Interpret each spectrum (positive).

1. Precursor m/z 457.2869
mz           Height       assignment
57.0705      7.8          C4H9+
66.0067      4.0
89.9451      4.2
97.0288      6.3
115.9643     4.7
289.0995     18.8         C16H18O3P+
345.1615     40.1         C20H26O3P+
401.2245     100.0        C24H34O3P+ (loss of C4H8)
402.2286     11.7
445.4109     5.6
457.2876     19.1         C28H42O3P+ precursor
-> Best ion formula, uncertain: C28H42O3P+. Estimated probability 0.71. Retention 518 s.
Ranked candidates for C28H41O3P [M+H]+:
CC(C)(C)c1cc(C(C)(C)C)c2op(O)oc3c(C(C)(C)C)cc(C(C)(C)C)cc3c2c1, p=0.27
none of these, p=0.73

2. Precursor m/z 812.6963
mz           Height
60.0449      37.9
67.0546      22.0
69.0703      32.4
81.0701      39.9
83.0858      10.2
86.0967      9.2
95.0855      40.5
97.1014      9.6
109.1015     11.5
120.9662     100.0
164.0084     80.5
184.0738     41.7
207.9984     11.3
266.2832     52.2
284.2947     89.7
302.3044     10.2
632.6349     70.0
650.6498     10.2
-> Losses from the precursor: C6H12O6 to 632.6349. Fragments with one fitting formula: 109.1015 C8H13+, 97.1014 C7H13+, 95.0855 C7H11+, 86.0967 C5H12N+, 83.0858 C6H11+, 81.0701 C6H9+, 69.0703 C5H9+, 67.0546 C5H7+, 60.0449 C2H6NO+. Retention 532 s.

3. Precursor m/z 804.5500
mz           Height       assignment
55.0548      3.5
60.0447      4.3          C2H6NO+
60.0814      3.7
66.8924      3.3
81.0702      6.0          C6H9+
86.0966      44.2         C5H12N+
92.8868      4.5
95.0858      5.9          C7H11+
146.9818     35.2         C2H5NaO4P+
172.8972     4.1
184.0735     100.0
267.2863     5.1
284.2942     5.5          C18H38NO+
439.7636     4.5
456.1834     4.5
623.6129     8.9          C42H80NaO+
786.5137     5.6
-> Best ion formula, uncertain: C44H80NNaO8P+. Class: Glycerophospholipids. Estimated probability 0.88. Retention 522 s.

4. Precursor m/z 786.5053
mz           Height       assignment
57.0704      5.2          C4H9+
67.0547      5.4          C5H7+
71.0858      6.9          C5H11+
79.0547      4.9          C6H7+
81.0704      9.2          C6H9+
86.0967      15.2         C5H12N+
91.0545      5.1          C7H7+
93.0700      4.8          C7H9+
95.0854      4.5          C7H11+
117.0700     4.3          C9H9+
120.9662     100.0
131.0856     4.3          C10H11+
146.9815     5.1          C2H5NaO4P+
164.0084     77.2         C2H8NNaO4P+
184.0736     97.9
185.0771     14.3
186.0783     4.4
645.4821     13.6
-> Best ion formula, uncertain: C43H74NNaO8P+. Estimated probability 0.59. Retention 515 s.

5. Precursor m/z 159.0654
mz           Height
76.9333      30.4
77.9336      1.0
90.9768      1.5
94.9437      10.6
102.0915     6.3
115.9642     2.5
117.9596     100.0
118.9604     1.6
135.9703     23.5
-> Reads as inorganic or metal-containing ion. Estimated probability 0.80. Retention 511 s.

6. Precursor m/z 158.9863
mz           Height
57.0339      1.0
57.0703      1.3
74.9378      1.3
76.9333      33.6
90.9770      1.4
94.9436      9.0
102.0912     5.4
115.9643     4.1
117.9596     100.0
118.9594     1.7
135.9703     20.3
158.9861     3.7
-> Reads as inorganic or metal-containing ion. Estimated probability 0.80. Retention 510 s.

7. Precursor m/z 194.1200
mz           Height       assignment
53.8990      0.7
58.0656      20.8         C3H8N+
71.9406      0.9
89.0598      0.8
107.0491     2.9          C7H7O+ (loss of C4H9NO)
111.0920     0.9
111.9682     1.3
112.9666     1.6
130.9675     0.9
135.0442     62.9         C8H7O2+ (loss of C3H9N)
135.0917     1.6
136.0476     1.5
148.9767     2.9
152.0819     1.4
152.1182     1.2
153.1019     1.3
177.0778     1.0
194.1176     100.0        C11H16NO2+ precursor
-> C11H16NO2+; most likely C11H15NO2 as [M+H]+. No structure assigned. Estimated probability 0.87. Retention 529 s.
Ranked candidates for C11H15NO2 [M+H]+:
Butyl 4-aminobenzoate, CCCCOC(=O)c1ccc(N)cc1, p=0.36
pentyl pyridine-4-carboxylate, CCCCCOC(=O)c1ccncc1, p=0.04
none of these, p=0.60

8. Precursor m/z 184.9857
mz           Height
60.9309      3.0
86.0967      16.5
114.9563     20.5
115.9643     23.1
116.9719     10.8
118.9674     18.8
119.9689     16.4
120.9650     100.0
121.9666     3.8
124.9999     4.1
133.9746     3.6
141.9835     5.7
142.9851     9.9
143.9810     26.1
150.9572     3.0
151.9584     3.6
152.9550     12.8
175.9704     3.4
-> Reads as inorganic or metal-containing ion. Estimated probability 0.80. Retention 513 s.

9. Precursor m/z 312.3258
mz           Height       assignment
57.0703      2.4          C4H9+
71.0860      1.5          C5H11+
116.1071     2.3          C6H14NO+
130.1750     1.8
312.3260     100.0        C20H42NO+ precursor
-> C20H42NO+; most likely C20H41NO as [M+H]+. No structure assigned. Estimated probability 0.76. Retention 526 s.
Ranked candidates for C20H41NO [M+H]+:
Icosanamide, CCCCCCCCCCCCCCCCCCCC(N)=O, p=0.22
N-tetradecylhexanamide, CCCCCCCCCCCCCCNC(=O)CCCCC, p=0.05
2-methyl-N-tetradecylpentanamide, CCCCCCCCCCCCCCNC(=O)C(C)CCC, p=0.03
none of these, p=0.70

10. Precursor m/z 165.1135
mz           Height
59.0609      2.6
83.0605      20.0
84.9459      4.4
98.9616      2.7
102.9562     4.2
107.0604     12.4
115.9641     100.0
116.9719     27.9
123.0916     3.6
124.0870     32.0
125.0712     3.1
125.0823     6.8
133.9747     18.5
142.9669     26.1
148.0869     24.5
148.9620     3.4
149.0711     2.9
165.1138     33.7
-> Composition C8H13N4+; not identified further. A better scan would help confirm this. Much of the strong signal is not assigned to this ion. Retention 534 s.

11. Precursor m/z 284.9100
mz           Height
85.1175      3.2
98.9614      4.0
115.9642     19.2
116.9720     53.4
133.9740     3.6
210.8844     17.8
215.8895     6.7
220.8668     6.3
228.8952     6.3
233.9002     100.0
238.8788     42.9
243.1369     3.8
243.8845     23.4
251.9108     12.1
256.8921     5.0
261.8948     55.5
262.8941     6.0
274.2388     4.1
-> Reads as inorganic or metal-containing ion. Estimated probability 0.80. Retention 512 s.

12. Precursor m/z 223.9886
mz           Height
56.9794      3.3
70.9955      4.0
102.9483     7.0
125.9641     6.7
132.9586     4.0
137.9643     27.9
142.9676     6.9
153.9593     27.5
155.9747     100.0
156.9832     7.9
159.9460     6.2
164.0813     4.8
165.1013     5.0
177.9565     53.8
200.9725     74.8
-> Reads as inorganic or metal-containing ion. Estimated probability 0.80. Retention 526 s.

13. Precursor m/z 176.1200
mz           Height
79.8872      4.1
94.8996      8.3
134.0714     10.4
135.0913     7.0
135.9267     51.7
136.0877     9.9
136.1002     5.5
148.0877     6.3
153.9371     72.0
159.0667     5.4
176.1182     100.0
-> Reads as inorganic or metal-containing ion. A better scan would help confirm this. Estimated probability 0.77. Retention 514 s.

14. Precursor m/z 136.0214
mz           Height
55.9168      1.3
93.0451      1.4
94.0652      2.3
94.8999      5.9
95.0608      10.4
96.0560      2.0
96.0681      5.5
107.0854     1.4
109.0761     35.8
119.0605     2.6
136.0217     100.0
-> Unassigned. Retention 531 s.

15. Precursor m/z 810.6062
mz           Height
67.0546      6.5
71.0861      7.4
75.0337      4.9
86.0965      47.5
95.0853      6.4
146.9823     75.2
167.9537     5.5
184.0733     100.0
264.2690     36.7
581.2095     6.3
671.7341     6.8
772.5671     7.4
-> Fragments with one fitting formula: 95.0853 C7H11+, 86.0965 C5H12N+, 71.0861 C5H11+, 67.0546 C5H7+. Retention 515 s.

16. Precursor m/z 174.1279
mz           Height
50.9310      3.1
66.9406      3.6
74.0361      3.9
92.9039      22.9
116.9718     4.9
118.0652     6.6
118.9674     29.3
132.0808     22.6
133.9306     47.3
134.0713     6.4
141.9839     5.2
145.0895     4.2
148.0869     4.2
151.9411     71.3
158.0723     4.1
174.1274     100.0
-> Best ion formula, uncertain: C12H16N+. Retention 517 s.

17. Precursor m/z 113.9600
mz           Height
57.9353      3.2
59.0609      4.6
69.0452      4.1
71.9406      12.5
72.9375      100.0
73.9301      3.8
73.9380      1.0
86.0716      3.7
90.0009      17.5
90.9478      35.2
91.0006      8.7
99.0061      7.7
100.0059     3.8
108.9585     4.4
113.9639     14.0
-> Reads as inorganic or metal-containing ion. Estimated probability 0.80. Retention 515 s.

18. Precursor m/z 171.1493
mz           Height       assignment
55.0548      4.0          C4H7+
72.0448      60.3         C3H6NO+ (loss of C6H13N)
72.9373      1.9
73.8799      1.7
83.0857      19.4         C6H11+ (loss of C3H8N2O)
89.0711      88.3         C3H9N2O+ (loss of C6H10)
90.0744      2.3
98.9612      2.2
116.9719     27.6
121.9570     3.8
139.9882     12.2
148.9620     2.5
148.9775     5.0
171.1495     100.0        C9H19N2O+ precursor
-> Tentatively 3-Cyclohexyl-1,1-dimethylurea, CN(C)C(=O)NC1CCCCC1 (C9H18N2O, [M+H]+). Estimated probability 0.58. Retention 521 s.
Ranked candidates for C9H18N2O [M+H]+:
3-Cyclohexyl-1,1-dimethylurea, CN(C)C(=O)NC1CCCCC1, p=0.58
none of these, p=0.42

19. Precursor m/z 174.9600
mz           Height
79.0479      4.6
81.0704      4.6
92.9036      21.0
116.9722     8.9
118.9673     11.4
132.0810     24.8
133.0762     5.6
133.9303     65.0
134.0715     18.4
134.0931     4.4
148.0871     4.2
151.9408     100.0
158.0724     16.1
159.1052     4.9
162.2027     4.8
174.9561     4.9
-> Reads as inorganic or metal-containing ion. A better scan would help confirm this. Estimated probability 0.78. Retention 523 s.

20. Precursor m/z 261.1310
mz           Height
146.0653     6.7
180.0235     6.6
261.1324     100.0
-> Composition C10H22NaO6+; not identified further. Another ion of the same compound would help confirm this. Retention 522 s.

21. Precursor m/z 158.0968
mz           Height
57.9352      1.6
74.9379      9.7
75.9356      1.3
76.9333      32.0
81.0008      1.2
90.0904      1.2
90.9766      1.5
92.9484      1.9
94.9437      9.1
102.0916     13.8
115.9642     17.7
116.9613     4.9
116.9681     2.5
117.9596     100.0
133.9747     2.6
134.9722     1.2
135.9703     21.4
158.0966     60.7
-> Reads as inorganic or metal-containing ion. Estimated probability 0.80. Retention 519 s.

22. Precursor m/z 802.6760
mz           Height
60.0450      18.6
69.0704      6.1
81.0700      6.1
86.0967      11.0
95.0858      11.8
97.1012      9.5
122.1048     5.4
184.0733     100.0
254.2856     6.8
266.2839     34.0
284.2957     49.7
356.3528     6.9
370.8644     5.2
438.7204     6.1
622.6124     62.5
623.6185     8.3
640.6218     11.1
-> Losses from the precursor: C6H10O5 to 640.6218, C6H12O6 to 622.6124. Fragments with one fitting formula: 97.1012 C7H13+, 95.0858 C7H11+, 86.0967 C5H12N+, 81.0700 C6H9+, 69.0704 C5H9+, 60.0450 C2H6NO+. Retention 527 s.

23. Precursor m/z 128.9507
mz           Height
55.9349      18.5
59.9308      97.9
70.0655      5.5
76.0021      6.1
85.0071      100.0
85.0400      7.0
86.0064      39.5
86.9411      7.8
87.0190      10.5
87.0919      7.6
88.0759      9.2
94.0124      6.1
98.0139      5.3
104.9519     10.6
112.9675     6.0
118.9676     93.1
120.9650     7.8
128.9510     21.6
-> Reads as inorganic or metal-containing ion. Estimated probability 0.80. Retention 521 s.

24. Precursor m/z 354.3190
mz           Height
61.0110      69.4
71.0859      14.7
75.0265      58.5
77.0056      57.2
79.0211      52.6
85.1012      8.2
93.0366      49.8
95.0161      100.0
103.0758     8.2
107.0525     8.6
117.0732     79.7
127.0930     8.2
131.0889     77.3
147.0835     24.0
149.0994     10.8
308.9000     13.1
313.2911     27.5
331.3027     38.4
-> Fragments with one fitting formula: 103.0758 C5H11O2+, 85.1012 C6H13+, 71.0859 C5H11+. Retention 521 s.

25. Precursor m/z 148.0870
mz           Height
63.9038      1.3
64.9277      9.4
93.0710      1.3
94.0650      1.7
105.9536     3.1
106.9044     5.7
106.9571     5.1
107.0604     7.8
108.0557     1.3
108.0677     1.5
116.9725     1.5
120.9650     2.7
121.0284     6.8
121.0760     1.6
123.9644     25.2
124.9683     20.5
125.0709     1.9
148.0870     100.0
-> Best ion formula, uncertain: C8H10N3+. Retention 513 s.

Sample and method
Organism: Mus musculus
Mass spectrometer: Q Exactive
Preparation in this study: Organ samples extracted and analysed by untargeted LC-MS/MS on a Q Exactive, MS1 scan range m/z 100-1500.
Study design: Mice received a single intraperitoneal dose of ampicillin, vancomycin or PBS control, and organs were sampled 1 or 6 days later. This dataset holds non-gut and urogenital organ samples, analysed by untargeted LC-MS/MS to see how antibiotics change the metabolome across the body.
Material: lung
Sex: female
Dataset: ABX 3D Mouse Plates 22-28
